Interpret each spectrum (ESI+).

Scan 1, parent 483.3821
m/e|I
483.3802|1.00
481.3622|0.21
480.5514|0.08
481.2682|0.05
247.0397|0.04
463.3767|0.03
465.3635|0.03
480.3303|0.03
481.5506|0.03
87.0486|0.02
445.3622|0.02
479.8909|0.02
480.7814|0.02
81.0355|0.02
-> Best ion formula, uncertain: C32H51O3+. This scan alone may not settle the call. Elutes at 8.2 min.

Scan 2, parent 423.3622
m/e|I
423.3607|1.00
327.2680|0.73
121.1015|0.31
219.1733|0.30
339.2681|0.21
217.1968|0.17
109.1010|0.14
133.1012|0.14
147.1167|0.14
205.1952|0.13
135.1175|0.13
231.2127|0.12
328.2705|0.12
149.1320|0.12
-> C30H47O+; most likely C30H46O as [M+H]+. No structure assigned. Elutes at 8.3 min.
Peak assignments: 423.3607 C30H47O+ precursor; 339.2681 C24H35O+ (C6H12 lost); 327.2680 C23H35O+ (C7H12 lost); 219.1733 C15H23O+; 205.1952 C15H25+; 149.1320 C11H17+; 147.1167 C11H15+; 135.1175 C10H15+; 133.1012 C10H13+; 121.1015 C9H13+; 109.1010 C8H13+

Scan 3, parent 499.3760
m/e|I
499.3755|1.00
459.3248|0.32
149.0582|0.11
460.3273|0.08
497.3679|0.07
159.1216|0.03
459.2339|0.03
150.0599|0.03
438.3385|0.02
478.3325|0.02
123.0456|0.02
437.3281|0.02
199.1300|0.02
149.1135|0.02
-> Best ion formula, uncertain: C30H52NaO4+. This scan alone may not settle the call. Elutes at 8.0 min.

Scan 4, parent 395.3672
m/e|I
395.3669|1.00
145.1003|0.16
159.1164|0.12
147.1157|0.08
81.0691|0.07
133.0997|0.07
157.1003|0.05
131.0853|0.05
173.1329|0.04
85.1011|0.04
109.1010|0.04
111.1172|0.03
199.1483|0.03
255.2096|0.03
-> Best ion formula, uncertain: C29H47+. Likely class: Steroids and steroid derivatives. Elutes at 8.3 min.
Chance of each structure: Ikshusterol, CCC(CCC(C)C1CCC2C3C(O)C=C4CC(O)CCC4(C)C3CCC12C)C(C)C as [M+H-2H2O]+ 0.19; Stigmast-4-ene-3,6-diol, CCC(CCC(C)C1CCC2C3CC(O)C4=CC(O)CCC4(C)C3CCC12C)C(C)C as [M+H-2H2O]+ 0.04; CCC(CCC(C)C1CCC2C3C=CC4=CC=CCC4(C)C3CCC12C)C(C)C as [M+H]+ 0.04; something else 0.73
Peak assignments: 395.3669 C29H47+ precursor; 255.2096 C19H27+; 199.1483 C15H19+; 173.1329 C13H17+; 159.1164 C12H15+; 157.1003 C12H13+; 147.1157 C11H15+; 145.1003 C11H13+; 131.0853 C10H11+; 111.1172 C8H15+; 109.1010 C8H13+; 85.1011 C6H13+; 81.0691 C6H9+

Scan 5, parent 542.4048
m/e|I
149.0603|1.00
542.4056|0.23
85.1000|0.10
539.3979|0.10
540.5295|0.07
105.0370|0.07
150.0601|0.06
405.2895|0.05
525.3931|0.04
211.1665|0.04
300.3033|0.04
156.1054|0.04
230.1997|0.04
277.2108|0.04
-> Best ion formula, uncertain: C30H56NO7+. Elutes at 8.0 min.
Peak assignments: 542.4056 C30H56NO7+ precursor; 149.0603 C9H9O2+

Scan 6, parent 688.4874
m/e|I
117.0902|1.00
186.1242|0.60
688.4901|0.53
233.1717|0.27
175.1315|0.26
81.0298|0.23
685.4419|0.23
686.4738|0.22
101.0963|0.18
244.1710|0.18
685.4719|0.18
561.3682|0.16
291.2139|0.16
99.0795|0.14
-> Low-mass fragments fit 101.0963 C6H13O+. Formula: undetermined. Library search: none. Elutes at 8.0 min.

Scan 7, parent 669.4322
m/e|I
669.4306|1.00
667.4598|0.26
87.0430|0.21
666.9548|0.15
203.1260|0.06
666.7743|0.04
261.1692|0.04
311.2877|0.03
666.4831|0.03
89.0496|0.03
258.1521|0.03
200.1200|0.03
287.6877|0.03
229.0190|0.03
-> Low-mass fragments fit 87.0430 C4H7O2+. Formula: undetermined. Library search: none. Elutes at 8.3 min.

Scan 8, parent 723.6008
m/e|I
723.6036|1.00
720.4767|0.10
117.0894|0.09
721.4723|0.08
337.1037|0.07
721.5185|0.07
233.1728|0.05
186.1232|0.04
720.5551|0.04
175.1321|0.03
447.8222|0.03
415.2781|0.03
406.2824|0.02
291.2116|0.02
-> Best ion formula, uncertain: C44H80N2NaO4+. This ion alone may not settle the call. Elutes at 8.1 min.

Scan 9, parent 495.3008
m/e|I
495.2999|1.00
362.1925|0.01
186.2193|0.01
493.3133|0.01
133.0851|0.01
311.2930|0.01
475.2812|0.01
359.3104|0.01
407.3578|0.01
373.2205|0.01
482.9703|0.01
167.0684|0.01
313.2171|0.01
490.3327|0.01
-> Ion formula C29H45NaO3P+; adduct and structure open. This ion alone may not settle the call. Elutes at 8.3 min.

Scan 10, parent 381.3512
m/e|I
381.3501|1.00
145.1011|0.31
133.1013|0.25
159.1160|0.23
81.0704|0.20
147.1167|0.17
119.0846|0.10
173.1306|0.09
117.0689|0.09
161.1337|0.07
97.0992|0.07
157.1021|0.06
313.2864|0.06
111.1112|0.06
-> Best ion formula, uncertain: C28H45+. Elutes at 8.1 min.
Peak assignments: 381.3501 C28H45+ precursor; 159.1160 C12H15+; 147.1167 C11H15+; 145.1011 C11H13+; 133.1013 C10H13+; 119.0846 C9H11+; 117.0689 C9H9+; 81.0704 C6H9+

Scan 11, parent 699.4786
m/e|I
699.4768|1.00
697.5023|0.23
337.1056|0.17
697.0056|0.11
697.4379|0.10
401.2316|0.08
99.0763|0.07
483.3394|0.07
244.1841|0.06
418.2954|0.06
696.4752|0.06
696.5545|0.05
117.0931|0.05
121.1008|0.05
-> Best ion formula, uncertain: C40H68NaO8+. This ion alone may not settle the call. Elutes at 8.0 min.

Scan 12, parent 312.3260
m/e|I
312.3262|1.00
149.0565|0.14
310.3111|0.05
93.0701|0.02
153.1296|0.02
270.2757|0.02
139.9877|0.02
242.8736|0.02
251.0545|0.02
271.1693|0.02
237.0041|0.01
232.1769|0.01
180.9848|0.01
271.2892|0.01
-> Best ion formula, uncertain: C20H42NO+. Elutes at 8.0 min.

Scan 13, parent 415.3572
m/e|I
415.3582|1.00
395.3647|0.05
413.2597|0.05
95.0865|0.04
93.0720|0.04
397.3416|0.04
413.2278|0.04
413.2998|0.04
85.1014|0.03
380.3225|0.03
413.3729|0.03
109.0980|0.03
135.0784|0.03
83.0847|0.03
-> Best ion formula, uncertain: C28H47O2+. Elutes at 8.3 min.

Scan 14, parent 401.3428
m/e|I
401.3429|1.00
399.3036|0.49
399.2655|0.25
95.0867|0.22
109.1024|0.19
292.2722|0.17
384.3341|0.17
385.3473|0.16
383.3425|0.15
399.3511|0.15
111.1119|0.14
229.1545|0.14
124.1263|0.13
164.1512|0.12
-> Ion formula C27H45O2+; adduct and structure open. This scan alone may not settle the call. Much of the strong signal is not assigned to this ion. Elutes at 8.0 min.

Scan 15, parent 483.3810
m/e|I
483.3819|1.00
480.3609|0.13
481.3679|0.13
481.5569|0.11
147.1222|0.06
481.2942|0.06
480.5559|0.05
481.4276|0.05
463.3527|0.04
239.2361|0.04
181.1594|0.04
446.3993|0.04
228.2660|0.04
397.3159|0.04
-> Best ion formula, uncertain: C32H51O3+. This scan alone may not settle the call. Elutes at 8.3 min.

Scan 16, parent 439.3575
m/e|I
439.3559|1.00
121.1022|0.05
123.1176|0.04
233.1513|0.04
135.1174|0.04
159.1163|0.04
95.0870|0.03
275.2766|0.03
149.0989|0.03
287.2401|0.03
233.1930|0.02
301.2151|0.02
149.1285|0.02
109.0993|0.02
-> Ion formula C30H47O2+; adduct and structure open. Elutes at 8.2 min.

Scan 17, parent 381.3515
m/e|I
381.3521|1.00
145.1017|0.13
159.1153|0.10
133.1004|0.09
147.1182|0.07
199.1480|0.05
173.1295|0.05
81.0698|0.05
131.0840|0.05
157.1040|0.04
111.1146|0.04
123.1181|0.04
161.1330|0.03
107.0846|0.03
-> Best ion formula, uncertain: C28H45+. This scan alone may not settle the call. Elutes at 8.1 min.

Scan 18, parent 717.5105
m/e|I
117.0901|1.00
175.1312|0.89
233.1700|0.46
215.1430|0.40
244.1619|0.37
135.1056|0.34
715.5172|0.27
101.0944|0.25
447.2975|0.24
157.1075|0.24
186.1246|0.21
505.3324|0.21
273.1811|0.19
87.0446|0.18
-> Low-mass fragments fit 157.1075 C6H13N4O+, 87.0446 C4H7O2+. Formula: undetermined. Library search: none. Elutes at 8.2 min.

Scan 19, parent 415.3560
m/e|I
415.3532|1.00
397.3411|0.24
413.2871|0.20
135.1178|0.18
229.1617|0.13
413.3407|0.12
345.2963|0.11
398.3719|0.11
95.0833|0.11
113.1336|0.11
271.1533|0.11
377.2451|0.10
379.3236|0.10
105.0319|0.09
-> Formula: undetermined. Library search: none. Elutes at 8.2 min.

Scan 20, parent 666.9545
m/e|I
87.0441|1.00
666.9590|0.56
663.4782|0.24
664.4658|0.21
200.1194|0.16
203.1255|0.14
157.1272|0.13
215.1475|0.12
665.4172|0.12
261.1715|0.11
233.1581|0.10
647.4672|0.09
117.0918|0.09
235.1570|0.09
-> Low-mass fragments fit 117.0918 C6H13O2+, 87.0441 C4H7O2+. Formula: undetermined. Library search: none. Elutes at 8.3 min.

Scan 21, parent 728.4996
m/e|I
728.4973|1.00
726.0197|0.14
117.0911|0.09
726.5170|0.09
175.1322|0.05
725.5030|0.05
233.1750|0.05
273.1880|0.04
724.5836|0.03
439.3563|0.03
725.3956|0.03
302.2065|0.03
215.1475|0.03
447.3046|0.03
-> Low-mass fragments fit 117.0911 C6H13O2+. Formula: undetermined. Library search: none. Elutes at 8.2 min.

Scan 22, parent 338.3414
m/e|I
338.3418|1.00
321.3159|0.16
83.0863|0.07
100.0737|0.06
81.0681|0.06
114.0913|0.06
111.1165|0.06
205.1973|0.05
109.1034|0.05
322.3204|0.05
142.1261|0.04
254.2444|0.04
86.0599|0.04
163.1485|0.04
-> A weak lead: FA 22:1 amide, C22H43NO, [M+H]+. Elutes at 8.3 min.
Peak assignments: 338.3418 C22H44NO+ precursor; 321.3159 C22H41O+ (NH3 lost); 163.1485 C12H19+; 114.0913 C6H12NO+; 111.1165 C8H15+; 86.0599 C4H8NO+; 83.0863 C6H11+

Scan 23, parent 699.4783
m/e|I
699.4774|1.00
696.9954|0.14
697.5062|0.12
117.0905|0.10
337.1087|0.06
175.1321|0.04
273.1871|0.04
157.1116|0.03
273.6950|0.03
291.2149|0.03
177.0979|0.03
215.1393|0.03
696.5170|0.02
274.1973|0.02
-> Best ion formula, uncertain: C40H68NaO8+. This ion alone may not settle the call. Elutes at 8.0 min.

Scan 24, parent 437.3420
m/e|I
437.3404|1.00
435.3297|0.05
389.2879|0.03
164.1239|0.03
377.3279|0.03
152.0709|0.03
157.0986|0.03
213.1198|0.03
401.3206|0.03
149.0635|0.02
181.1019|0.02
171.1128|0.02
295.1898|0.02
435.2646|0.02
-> Best ion formula, uncertain: C30H45O2+. This scan alone may not settle the call. Elutes at 8.0 min.

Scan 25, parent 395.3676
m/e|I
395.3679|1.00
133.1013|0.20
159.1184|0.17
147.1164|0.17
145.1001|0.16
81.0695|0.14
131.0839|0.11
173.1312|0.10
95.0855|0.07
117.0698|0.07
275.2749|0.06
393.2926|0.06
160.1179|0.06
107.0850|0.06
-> Best ion formula, uncertain: C29H47+. Likely class: Steroids and steroid derivatives. Elutes at 8.3 min.
Chance of each structure: Ikshusterol, CCC(CCC(C)C1CCC2C3C(O)C=C4CC(O)CCC4(C)C3CCC12C)C(C)C as [M+H-2H2O]+ 0.19; Stigmast-4-ene-3,6-diol, CCC(CCC(C)C1CCC2C3CC(O)C4=CC(O)CCC4(C)C3CCC12C)C(C)C as [M+H-2H2O]+ 0.04; CCC(CCC(C)C1CCC2C3C=CC4=CC=CCC4(C)C3CCC12C)C(C)C as [M+H]+ 0.04; something else 0.73
Peak assignments: 395.3679 C29H47+ precursor; 147.1164 C11H15+; 145.1001 C11H13+; 133.1013 C10H13+; 117.0698 C9H9+; 107.0850 C8H11+; 95.0855 C7H11+; 81.0695 C6H9+

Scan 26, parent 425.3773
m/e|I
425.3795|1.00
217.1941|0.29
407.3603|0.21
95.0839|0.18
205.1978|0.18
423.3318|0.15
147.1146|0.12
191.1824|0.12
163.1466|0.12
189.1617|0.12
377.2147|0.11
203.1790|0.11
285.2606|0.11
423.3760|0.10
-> Ion formula C30H49O+; adduct and structure open. Elutes at 8.1 min.

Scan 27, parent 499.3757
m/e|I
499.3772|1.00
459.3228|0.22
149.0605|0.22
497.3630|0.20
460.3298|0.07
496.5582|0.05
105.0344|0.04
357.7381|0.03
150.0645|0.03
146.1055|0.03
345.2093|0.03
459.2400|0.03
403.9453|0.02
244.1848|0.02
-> Best ion formula, uncertain: C30H52NaO4+. This scan alone may not settle the call. Elutes at 8.0 min.

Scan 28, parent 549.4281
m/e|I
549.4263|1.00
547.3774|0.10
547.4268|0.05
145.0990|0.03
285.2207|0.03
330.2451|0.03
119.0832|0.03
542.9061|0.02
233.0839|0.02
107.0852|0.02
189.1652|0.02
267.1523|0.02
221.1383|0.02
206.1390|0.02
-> Low-mass fragments fit 107.0852 C8H11+. Formula: undetermined. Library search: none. Elutes at 8.2 min.

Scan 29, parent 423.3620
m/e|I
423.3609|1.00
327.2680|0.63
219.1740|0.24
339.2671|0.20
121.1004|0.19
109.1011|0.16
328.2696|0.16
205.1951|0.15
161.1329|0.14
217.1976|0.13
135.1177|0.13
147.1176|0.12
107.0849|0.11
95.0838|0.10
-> C30H47O+; most likely C30H46O as [M+H]+. No structure assigned. Elutes at 8.3 min.
Peak assignments: 423.3609 C30H47O+ precursor; 339.2671 C24H35O+ (C6H12 lost); 327.2680 C23H35O+ (C7H12 lost); 219.1740 C15H23O+; 205.1951 C15H25+; 161.1329 C12H17+; 147.1176 C11H15+; 121.1004 C9H13+; 109.1011 C8H13+; 107.0849 C8H11+

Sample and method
Organism or sample type: Homo sapiens
Acquired on: maXis
Material: feces
Project: Danone fermentation study
Keywords: fecal, fermentation, fermented foods
